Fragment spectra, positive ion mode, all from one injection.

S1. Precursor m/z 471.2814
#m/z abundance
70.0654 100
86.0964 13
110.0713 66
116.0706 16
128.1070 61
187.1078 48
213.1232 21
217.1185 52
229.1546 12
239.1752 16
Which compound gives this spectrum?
Best ion formula, uncertain: C22H39N4O7+. Estimated probability 0.59. RT = 110 s.
Annotated peaks: 70.0654 = C4H8N+; 86.0964 = C5H12N+; 110.0713 = C5H8N3+; 116.0706 = C5H10NO2+; 128.1070 = C7H14NO+; 187.1078 = C8H15N2O3+; 213.1232 = C10H17N2O3+; 217.1185 = C9H17N2O4+; 229.1546 = C11H21N2O3+; 239.1752 = C13H23N2O2+

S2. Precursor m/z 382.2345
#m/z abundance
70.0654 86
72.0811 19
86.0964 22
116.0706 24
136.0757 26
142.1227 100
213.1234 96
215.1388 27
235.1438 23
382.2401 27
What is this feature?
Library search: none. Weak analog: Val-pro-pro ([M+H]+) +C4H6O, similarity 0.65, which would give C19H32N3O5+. Candidate ion formulas, none certain: C19H32N3O5+ (score 0.09, explains 96%). By mass alone: 142.1227 C8H16NO+, 136.0757 C8H10NO+, 116.0706 C5H10NO2+, 86.0964 C5H12N+, 72.0811 C4H10N+, 70.0654 C4H8N+. Commonly read as 136.0757 (tyrosine immonium), 86.0964 (leucine or isoleucine immonium), 70.0654 (proline immonium), though other structures fit. RT = 108 s

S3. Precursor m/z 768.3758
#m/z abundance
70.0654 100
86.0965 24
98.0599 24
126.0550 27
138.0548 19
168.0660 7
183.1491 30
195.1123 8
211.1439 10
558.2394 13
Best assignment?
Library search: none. No formula scored well. By mass alone: 168.0660 C8H10NO3+, 138.0548 C7H8NO2+, 126.0550 C6H8NO2+, 98.0599 C5H8NO+, 86.0965 C5H12N+, 70.0654 C4H8N+. Commonly read as 86.0965 (leucine or isoleucine immonium), 70.0654 (proline immonium), though other structures fit. RT = 109 s

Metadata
Species: Homo sapiens
Acquired on: Q Exactive
Study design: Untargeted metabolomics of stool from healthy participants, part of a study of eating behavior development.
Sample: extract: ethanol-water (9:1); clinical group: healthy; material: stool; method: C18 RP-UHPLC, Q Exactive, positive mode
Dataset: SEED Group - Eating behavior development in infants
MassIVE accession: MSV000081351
